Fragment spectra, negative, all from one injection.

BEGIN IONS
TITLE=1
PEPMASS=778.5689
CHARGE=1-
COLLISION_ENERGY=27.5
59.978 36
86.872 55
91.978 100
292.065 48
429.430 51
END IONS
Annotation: Best ion formula, uncertain: C41H80NO12-. A better scan would help confirm this. Some main peaks are unassigned, so the spectrum may be mixed. Eluted at 7.9 min.

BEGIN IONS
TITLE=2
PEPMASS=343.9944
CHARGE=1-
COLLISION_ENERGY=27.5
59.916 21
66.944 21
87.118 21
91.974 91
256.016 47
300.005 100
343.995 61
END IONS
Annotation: Precursor loses CO2 to 300.005. Best ion formula, uncertain: C14H6ClF3NO4-. A better scan would help confirm this. Eluted at 7.9 min.

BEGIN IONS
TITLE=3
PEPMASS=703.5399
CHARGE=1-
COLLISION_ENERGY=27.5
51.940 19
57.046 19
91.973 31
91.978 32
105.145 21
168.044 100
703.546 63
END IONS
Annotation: Best ion formula, uncertain: C38H76N2O7P-. This ion alone may not settle the call. Estimated probability 0.82. Eluted at 7.9 min.

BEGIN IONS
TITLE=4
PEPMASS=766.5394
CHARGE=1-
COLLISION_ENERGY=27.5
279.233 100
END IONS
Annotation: Ion C43H77NO8P-, likely [M-H]- of C43H78NO8P; structure open. Class: Glycerophospholipids. Estimated probability 0.99. Eluted at 8.0 min.
Chance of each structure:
- CCCCCC=CCC=CCCCCCCCC(=O)OCC(COP(=O)(O)OCCN(C)C)OC(=O)CCCCCCCC=CCC=CCCCCC as [M-H]- 0.20
- CCCCCC=CCC=CCCCCCCCC(=O)OCC(OC(=O)CCCCCCCC=CCC=CCCCCC)OP(=O)(O)OCC[N+](C)(C)C as [M-H]- 0.04
- not listed 0.76

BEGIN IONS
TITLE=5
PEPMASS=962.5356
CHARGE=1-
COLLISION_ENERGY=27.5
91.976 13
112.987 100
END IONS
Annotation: Best ion formula, uncertain: C49H82NNaO14P-. This ion alone may not settle the call. Estimated probability 0.69. Eluted at 8.0 min.

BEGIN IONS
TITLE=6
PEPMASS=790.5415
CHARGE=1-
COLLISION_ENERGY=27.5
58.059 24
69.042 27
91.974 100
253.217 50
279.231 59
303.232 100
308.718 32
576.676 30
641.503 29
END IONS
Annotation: Composition C45H77NO8P-; not identified further. A better scan would help confirm this. Eluted at 8.1 min.

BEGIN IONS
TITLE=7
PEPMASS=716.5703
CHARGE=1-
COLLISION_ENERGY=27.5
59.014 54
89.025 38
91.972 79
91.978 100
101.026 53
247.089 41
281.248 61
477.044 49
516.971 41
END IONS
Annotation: Peaks explained: 281.248 C18H33O2-, 101.026 C4H5O3-, 89.025 C3H5O3-, 59.014 C2H3O2-. Best ion formula, uncertain: C40H78NO9-. Some main peaks are unassigned, so the spectrum may be mixed. Eluted at 8.2 min.

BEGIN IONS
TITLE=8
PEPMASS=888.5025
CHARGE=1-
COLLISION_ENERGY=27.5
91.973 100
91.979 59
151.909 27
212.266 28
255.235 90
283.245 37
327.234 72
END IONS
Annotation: Best ion formula, uncertain: C46H76NNaO12P-. Class: Glycerophospholipids. This ion alone may not settle the call. Estimated probability 0.71. Eluted at 8.3 min.

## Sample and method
MS platform: Thermo Q Exactive Orbitrap
Run type: pooled QC
Run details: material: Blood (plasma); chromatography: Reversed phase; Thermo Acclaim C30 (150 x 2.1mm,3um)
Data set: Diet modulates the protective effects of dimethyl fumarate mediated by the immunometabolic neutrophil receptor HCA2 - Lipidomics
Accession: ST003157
